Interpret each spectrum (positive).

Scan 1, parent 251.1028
77.041 1, 88.039 5 (C3H6NO2+), 91.053 1, 92.049 1, 94.063 6, 98.025 2, 98.976 1, 99.008 4 (C4H3O3+), 104.050 3, 112.994 2, 116.035 3, 117.055 1, 118.066 7 (C8H8N+), 120.044 15 (C7H6NO+ from *C(=O)c1ccccc1N), 120.080 2, 128.048 1, 128.988 2, 132.044 9 (C8H6NO+), 135.051 1, 136.075 7 (C8H10NO+ from *CC(=O)c1ccccc1N), 146.060 100 (C9H8NO+), 147.063 11, 148.068 1, 150.054 3, 151.058 2, 164.070 2, 166.036 1, 168.042 1, 172.087 1, 174.054 25 (C10H8NO2+ loss of C2H7NO2), 175.058 4, 192.065 7, 198.065 2, 200.083 1, 243.090 4, 244.084 1
Call: [M+H]+ of C12H14N2O4, probably 2-acetamido-4-(2-aminophenyl)-4-oxobutanoic acid, CC(=O)NC(CC(=O)c1ccccc1N)C(=O)O. Estimated probability 0.84. It comes off at 3.0 min.
Chance of each structure for C12H14N2O4 [M+H]+: 2-acetamido-4-(2-aminophenyl)-4-oxobutanoic acid, CC(=O)NC(CC(=O)c1ccccc1N)C(=O)O (84%); not listed (16%)

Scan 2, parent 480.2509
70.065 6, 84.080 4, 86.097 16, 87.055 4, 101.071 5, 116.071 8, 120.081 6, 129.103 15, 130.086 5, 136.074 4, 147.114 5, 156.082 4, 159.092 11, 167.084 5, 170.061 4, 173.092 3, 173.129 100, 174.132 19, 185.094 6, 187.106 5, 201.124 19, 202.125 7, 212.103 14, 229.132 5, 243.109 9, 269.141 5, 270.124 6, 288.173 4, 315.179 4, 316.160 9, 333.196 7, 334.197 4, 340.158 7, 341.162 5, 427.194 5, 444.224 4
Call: Low-mass fragments fit 173.129 C8H17N2O2+, 159.092 C10H11N2+, 120.081 C8H10N+, 116.071 C5H10NO2+, 70.065 C4H8N+. It comes off at 3.0 min.

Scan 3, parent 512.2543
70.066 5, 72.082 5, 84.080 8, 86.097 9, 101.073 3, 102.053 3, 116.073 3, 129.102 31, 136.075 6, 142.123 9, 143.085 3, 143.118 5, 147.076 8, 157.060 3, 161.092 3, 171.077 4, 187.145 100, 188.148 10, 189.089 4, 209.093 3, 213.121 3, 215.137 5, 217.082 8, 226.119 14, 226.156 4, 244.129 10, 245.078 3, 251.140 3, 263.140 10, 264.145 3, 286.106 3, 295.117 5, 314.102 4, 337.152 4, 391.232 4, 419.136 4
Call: Low-mass fragments fit 147.076 C5H11N2O3+, 142.123 C8H16NO+, 129.102 C6H13N2O+, 86.097 C5H12N+, 84.080 C5H10N+. It comes off at 3.0 min.

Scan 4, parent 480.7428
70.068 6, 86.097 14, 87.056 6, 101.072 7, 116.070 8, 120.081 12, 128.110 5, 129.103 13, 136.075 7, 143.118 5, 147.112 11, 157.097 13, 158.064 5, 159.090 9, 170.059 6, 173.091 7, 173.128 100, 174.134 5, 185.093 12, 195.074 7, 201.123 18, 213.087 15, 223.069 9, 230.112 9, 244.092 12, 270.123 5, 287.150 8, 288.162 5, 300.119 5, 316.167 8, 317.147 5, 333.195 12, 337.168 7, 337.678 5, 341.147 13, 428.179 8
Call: Low-mass fragments fit 173.128 C8H17N2O2+, 157.097 C7H13N2O2+, 147.112 C6H15N2O2+, 136.075 C8H10NO+, 129.103 C6H13N2O+, 120.081 C8H10N+, 116.070 C5H10NO2+, 86.097 C5H12N+. It comes off at 3.1 min.

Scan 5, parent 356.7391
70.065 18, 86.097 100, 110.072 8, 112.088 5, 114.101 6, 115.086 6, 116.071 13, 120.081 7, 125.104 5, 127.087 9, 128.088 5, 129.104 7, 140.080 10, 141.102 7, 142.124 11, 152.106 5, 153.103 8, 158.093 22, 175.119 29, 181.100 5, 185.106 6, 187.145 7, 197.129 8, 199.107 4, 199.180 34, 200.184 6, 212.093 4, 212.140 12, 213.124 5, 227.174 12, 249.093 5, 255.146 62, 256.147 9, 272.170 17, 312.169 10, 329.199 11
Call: Low-mass fragments fit 127.087 C6H11N2O+, 120.081 C8H10N+, 116.071 C5H10NO2+, 115.086 C5H11N2O+, 110.072 C5H8N3+, 86.097 C5H12N+, 70.065 C4H8N+. Often a marker: 86.097 (leucine or isoleucine immonium), 70.065 (proline immonium); isomers are possible. It comes off at 3.1 min.

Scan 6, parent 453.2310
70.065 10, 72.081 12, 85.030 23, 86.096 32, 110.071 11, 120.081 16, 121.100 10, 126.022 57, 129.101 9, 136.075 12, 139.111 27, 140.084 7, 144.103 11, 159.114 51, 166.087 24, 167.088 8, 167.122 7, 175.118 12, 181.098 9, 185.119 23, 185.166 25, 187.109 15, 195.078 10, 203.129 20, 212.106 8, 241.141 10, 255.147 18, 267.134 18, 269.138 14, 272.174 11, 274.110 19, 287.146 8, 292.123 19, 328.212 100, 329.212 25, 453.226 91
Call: Low-mass fragments fit 120.081 C8H10N+, 86.096 C5H12N+, 72.081 C4H10N+, 70.065 C4H8N+. Often a marker: 120.081 (phenylalanine immonium), 86.096 (leucine or isoleucine immonium); isomers are possible. It comes off at 3.1 min.

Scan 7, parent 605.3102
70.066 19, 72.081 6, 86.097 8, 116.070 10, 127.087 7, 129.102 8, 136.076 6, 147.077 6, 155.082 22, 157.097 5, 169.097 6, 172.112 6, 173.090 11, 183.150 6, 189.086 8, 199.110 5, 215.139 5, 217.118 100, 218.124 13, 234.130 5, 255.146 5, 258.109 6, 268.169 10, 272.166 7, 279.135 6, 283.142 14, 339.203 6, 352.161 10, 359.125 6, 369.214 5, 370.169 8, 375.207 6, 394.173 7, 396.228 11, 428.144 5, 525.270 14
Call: Low-mass fragments fit 172.112 C12H14N+, 169.097 C8H13N2O2+, 157.097 C7H13N2O2+, 147.077 C5H11N2O3+, 136.076 C8H10NO+, 129.102 C6H13N2O+, 127.087 C6H11N2O+, 72.081 C4H10N+. It comes off at 3.1 min.

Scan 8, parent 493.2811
70.065 6 (C4H8N+), 72.082 10, 82.067 5, 86.096 6 (C5H12N+), 98.099 12, 100.075 5 (C5H10NO+), 116.072 11, 119.050 15, 120.056 7, 120.080 15 (C8H10N+), 129.101 11, 129.138 7 (C7H17N2+), 155.118 30 (C8H15N2O+), 170.065 5, 173.092 10 (C7H13N2O3+), 173.125 6, 187.117 5, 201.125 6, 212.172 5, 214.192 12 (C11H24N3O+), 215.137 6, 217.134 6 (C13H17N2O+), 229.202 12 (C11H25N4O+), 237.126 6, 247.084 6, 251.070 27 (C16H11O3+), 261.085 6, 265.086 92 (C17H13O3+), 266.089 20, 322.143 6, 419.192 16, 450.240 9 (C26H32N3O4+ loss of C2H5N), 464.252 14, 465.250 5 (C26H33N4O4+ loss of C2H4), 476.258 6, 493.280 100 (C28H37N4O4+ precursor)
Call: Tentatively O=C1CC2NCCCNCCCCN(CCCN1)C(=O)C1c3c(cccc32)OC1c1ccc(O)cc1 or a related isomer (C28H36N4O4, [M+H]+). Estimated probability 0.50. It comes off at 3.1 min.
Chance of each structure for C28H36N4O4 [M+H]+: O=C1C2c3cc(ccc3OC2c2ccc(O)cc2)C2CC(O)=NCCCN1CCCCNCCCN2 (27%); O=C1CC2NCCCNCCCCN(CCCN1)C(=O)C=Cc1ccc(O)c(c1)Oc1ccc2cc1 (15%); O=C1CC2NCCCNCCCCN(CCCN1)C(=O)C1c3c(cccc32)OC1c1ccc(O)cc1 (14%); not listed (44%)

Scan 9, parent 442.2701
70.064 1, 72.082 5 (C4H10N+), 84.082 2, 86.096 4, 100.076 2, 107.050 10 (C7H7O+), 110.072 2, 112.114 2, 114.066 2, 120.081 2, 126.056 1, 129.101 2, 130.087 1, 136.076 2, 138.094 1, 147.042 1, 149.060 4, 156.048 1, 173.093 1, 205.133 17 (C12H17N2O+), 206.067 1, 206.118 100 (C12H16NO2+), 207.121 13, 208.122 2, 214.114 1, 220.133 5 (C13H18NO2+), 223.142 4, 276.207 9 (C16H26N3O+), 277.191 14 (C16H25N2O2+), 278.195 3, 294.218 7 (C16H28N3O2+), 295.218 2, 382.097 1, 425.244 8 (C25H33N2O4+ loss of NH3), 442.270 23 (C25H36N3O4+ precursor)
Call: Likely formula C25H35N3O4 ([M+H]+, ion C25H36N3O4+). Estimated probability 0.86. It comes off at 3.2 min.
Chance of each structure for C25H35N3O4 [M+H]+: NCCCCN(CCCNC(=O)CCc1ccc(O)cc1)C(=O)CCc1ccc(O)cc1 (in silico) (11%); O=C(CCc1ccc(O)cc1)NCCCCNCCCNC(=O)CCc1ccc(O)cc1 (in silico) (5%); not listed (84%)

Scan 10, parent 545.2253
70.066 24 (C4H8N+), 86.097 16 (C5H12N+), 116.071 14 (C5H10NO2+), 120.081 20 (C8H10N+), 121.089 8, 128.073 11, 129.103 15 (C6H13N2O+), 136.075 100 (C8H10NO+), 143.115 9, 153.103 9 (C8H13N2O+), 155.082 18 (C7H11N2O2+), 162.103 7 (C9H12N3+), 166.087 7 (C9H12NO2+), 167.090 8, 173.092 22 (C7H13N2O3+), 181.062 9, 181.099 12, 183.112 15, 187.107 9 (C8H15N2O3+), 189.087 19 (C7H13N2O4+), 190.093 9, 199.182 9, 212.104 10 (C9H14N3O3+), 215.141 8, 223.106 13, 230.115 12, 233.097 11 (C17H13O+), 263.137 10, 269.162 8, 287.167 11 (C21H21N+•), 297.156 7 (C13H21N4O4+), 298.164 7, 315.170 10 (C18H23N2O3+), 319.185 7, 328.166 8 (C18H22N3O3+), 463.190 8
Call: Likely formula C26H32N4O9 ([M+H]+, ion C26H33N4O9+). A better scan would help confirm this. Estimated probability 0.78. It comes off at 3.2 min.
Chance of each structure for C26H32N4O9 [M+H]+: NC(CCC(=O)O)C(=O)NC(CO)C(=O)NC(Cc1ccc(O)cc1)C(=O)NC(Cc1ccccc1)C(=O)O (in silico) (15%); not listed (85%)

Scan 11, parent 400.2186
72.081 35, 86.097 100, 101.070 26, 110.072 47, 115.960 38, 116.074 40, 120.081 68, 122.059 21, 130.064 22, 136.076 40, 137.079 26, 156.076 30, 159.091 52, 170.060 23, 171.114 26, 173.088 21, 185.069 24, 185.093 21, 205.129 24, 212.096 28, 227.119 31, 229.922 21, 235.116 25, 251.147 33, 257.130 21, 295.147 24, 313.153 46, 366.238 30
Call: Low-mass fragments fit 136.076 C8H10NO+, 120.081 C8H10N+, 86.097 C5H12N+, 72.081 C4H10N+. Often a marker: 136.076 (tyrosine immonium), 120.081 (phenylalanine immonium), 86.097 (leucine or isoleucine immonium); isomers are possible. It comes off at 3.2 min.

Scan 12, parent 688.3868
86.097 18 (C5H12N+), 120.081 40 (C8H10N+), 131.118 21 (C6H15N2O+), 147.090 9, 173.094 10, 175.086 34 (C10H11N2O+), 194.082 8 (C10H12NO3+), 199.072 11, 199.107 9, 205.098 9 (C11H13N2O2+), 214.154 9 (C10H20N3O2+), 217.095 11, 219.134 19 (C9H19N2O4+), 225.123 11 (C11H17N2O3+), 231.172 11, 242.149 85 (C11H20N3O3+), 249.087 12 (C12H13N2O4+), 258.109 21 (C10H16N3O5+), 264.100 10 (C13H10N7+), 283.145 33 (C17H19N2O2+), 292.098 21 (C6H18N3O10+), 298.139 19 (C11H18N6O4+•), 309.124 100 (C18H17N2O3+), 310.126 14, 371.194 29 (C16H27N4O6+), 372.198 11, 396.155 12, 440.215 18 (C19H30N5O7+), 447.246 10, 458.225 14 (C19H32N5O8+), 527.249 11, 539.282 21 (C24H39N6O8+), 540.284 10, 557.294 19, 558.299 9, 688.386 12 (C30H54N7O11+ precursor)
Call: Ion formula probably C30H54N7O11+. Estimated probability 0.53. It comes off at 3.2 min.

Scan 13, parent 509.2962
70.066 8 (C4H8N+), 72.082 8, 84.045 7, 86.096 32 (C5H12N+), 101.071 15 (C4H9N2O+), 102.055 10 (C4H8NO2+), 110.071 9 (C5H8N3+), 116.072 9, 120.081 35 (C8H10N+), 129.104 14, 136.074 6, 141.102 7 (C7H13N2O+), 143.121 6, 169.096 15, 173.094 6, 182.083 6, 183.081 8 (C13H11O+), 187.143 100, 188.147 8, 213.091 8 (C14H13O2+), 215.139 69 (C10H19N2O3+), 216.140 14, 217.138 7, 233.148 15, 234.155 6, 249.126 35 (C16H15N3+•), 257.147 6, 277.116 11, 282.183 7, 283.134 8, 292.130 6 (C14H18N3O4+), 295.169 23, 318.148 7, 326.179 9, 329.182 6 (C14H25N4O5+), 487.237 6
Call: Likely formula C25H40N4O7 ([M+H]+, ion C25H41N4O7+). Estimated probability 0.85. It comes off at 3.3 min.

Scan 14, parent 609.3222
72.080 48 (C4H10N+), 86.097 72 (C5H12N+), 101.071 28 (C4H9N2O+), 110.071 23 (C5H8N3+), 116.070 42 (C5H10NO2+), 120.080 43 (C8H10N+), 127.087 23 (C6H11N2O+), 128.071 29 (C6H10NO2+), 129.101 25, 142.086 39 (C7H12NO2+), 143.083 44, 155.082 47, 156.077 24 (C6H10N3O2+), 157.094 25, 159.080 31 (C11H11O+), 173.092 60 (C7H13N2O3+), 175.119 100 (C6H15N4O2+), 181.049 73, 189.085 66 (C5H14N2NaO4+), 201.125 32 (C12H18NaO+), 213.127 24, 215.136 28 (C8H20N2NaO3+), 237.124 36 (C12H17N2O3+), 242.116 27 (C13H17NNaO2+), 257.114 82, 263.142 27 (C17H17N3+•), 300.154 23 (C11H23N3NaO5+), 326.206 27, 328.190 24, 389.219 35, 428.177 26, 432.138 27, 494.257 25, 543.228 27, 559.309 26 (C24H43N6O9+ loss of C2H3Na), 609.323 36 (C26H46N6NaO9+ precursor)
Call: Likely formula C26H46N6O9 ([M+Na]+, ion C26H46N6NaO9+). Another ion of the same compound would help confirm this. Estimated probability 0.73. It comes off at 3.3 min.

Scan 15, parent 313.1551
103.054 12 (C8H7+), 120.081 100 (C8H10N+), 121.084 11, 149.060 3, 166.087 3
Call: Likely Phe-Phe, NC(Cc1ccccc1)C(=O)NC(Cc1ccccc1)C(=O)O or a close isomer (C18H20N2O3, [M+H]+). Class: Carboxylic acids and derivatives. Estimated probability 0.89. It comes off at 3.3 min.
Chance of each structure for C18H20N2O3 [M+H]+: Phe-Phe, NC(Cc1ccccc1)C(=O)NC(Cc1ccccc1)C(=O)O (89%); not listed (11%)

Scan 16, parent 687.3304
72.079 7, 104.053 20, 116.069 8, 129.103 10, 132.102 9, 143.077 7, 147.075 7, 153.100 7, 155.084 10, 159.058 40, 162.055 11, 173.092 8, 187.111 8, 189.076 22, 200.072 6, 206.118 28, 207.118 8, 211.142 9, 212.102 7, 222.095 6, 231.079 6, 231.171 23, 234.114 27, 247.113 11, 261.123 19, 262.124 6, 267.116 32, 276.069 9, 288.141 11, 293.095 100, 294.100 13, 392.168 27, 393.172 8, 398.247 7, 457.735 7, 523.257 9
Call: Low-mass fragments fit 173.092 C7H13N2O3+, 132.102 C6H14NO2+, 129.103 C6H13N2O+. It comes off at 3.4 min.

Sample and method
Organism or sample type: Acinonyx jubatus
Instrument: maXis
Preparation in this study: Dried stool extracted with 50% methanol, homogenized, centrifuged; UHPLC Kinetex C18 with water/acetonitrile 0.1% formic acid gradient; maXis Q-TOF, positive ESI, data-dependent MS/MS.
Sample: material: feces; health: healthy
Dataset: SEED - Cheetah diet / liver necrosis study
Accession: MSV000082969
